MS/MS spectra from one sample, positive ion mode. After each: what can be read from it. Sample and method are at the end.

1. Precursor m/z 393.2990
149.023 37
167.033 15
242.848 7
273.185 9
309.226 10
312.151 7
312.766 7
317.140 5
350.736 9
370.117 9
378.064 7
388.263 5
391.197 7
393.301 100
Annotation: Best ion formula, uncertain: C22H42NaO4+. This scan alone may not settle the call. Eluted at 5.9 min.

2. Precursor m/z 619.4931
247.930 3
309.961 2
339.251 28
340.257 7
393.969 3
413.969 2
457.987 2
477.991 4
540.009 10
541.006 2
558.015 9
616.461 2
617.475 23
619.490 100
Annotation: Best ion formula, uncertain: C38H67O6+. This scan alone may not settle the call. Eluted at 5.9 min.

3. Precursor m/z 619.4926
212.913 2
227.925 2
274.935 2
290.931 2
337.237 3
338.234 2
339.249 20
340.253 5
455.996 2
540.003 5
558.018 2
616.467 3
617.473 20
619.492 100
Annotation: Best ion formula, uncertain: C38H67O6+. This scan alone may not settle the call. Eluted at 6.0 min.

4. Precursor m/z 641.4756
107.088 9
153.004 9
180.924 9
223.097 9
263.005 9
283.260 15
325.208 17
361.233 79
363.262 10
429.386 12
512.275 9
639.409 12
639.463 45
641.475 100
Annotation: Best ion formula, uncertain: C40H65O6+. This scan alone may not settle the call. Some main peaks are unassigned, so the spectrum may be mixed. Eluted at 6.0 min.

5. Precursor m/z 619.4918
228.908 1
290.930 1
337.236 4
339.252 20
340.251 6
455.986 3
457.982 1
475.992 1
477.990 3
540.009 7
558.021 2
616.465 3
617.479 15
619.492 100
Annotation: Best ion formula, uncertain: C38H67O6+. This scan alone may not settle the call. Eluted at 6.0 min.

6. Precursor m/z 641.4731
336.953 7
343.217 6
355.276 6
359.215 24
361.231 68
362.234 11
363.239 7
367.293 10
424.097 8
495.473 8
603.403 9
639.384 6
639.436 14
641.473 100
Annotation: Best ion formula, uncertain: C40H65O6+. This scan alone may not settle the call. Some main peaks are unassigned, so the spectrum may be mixed. Eluted at 6.0 min.

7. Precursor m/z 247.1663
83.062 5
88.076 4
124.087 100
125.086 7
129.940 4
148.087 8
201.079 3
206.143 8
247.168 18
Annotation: Best ion formula, uncertain: C12H19N6+. This scan alone may not settle the call. Eluted at 6.0 min.
Annotated peaks: 247.168 = C12H19N6+ (precursor) | 148.087 = C8H10N3+ | 124.087 = C6H10N3+ | 83.062 = C4H7N2+

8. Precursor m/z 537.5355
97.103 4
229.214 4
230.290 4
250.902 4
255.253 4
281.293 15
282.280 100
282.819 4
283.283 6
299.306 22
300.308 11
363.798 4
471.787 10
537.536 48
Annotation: Tentatively N-[2-(hexadecanoylamino)ethyl]hexadecanamide, CCCCCCCCCCCCCCCC(=O)NCCNC(=O)CCCCCCCCCCCCCCC or a related isomer (C34H68N2O2, [M+H]+). This scan alone may not settle the call. Eluted at 6.0 min.
Candidates for C34H68N2O2 [M+H]+, with the chance of each: N-[2-(hexadecanoylamino)ethyl]hexadecanamide, CCCCCCCCCCCCCCCC(=O)NCCNC(=O)CCCCCCCCCCCCCCC 0.63 | other 0.37
Annotated peaks: 537.536 = C34H69N2O2+ (precursor) | 299.306 = C18H39N2O+ | 282.280 = C18H36NO+

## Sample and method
Organism: Homo sapiens
Acquired on: maXis
Study: DrugMetabolism
Tags: fecal, urine, skin, healthy subjects, drug metabolism
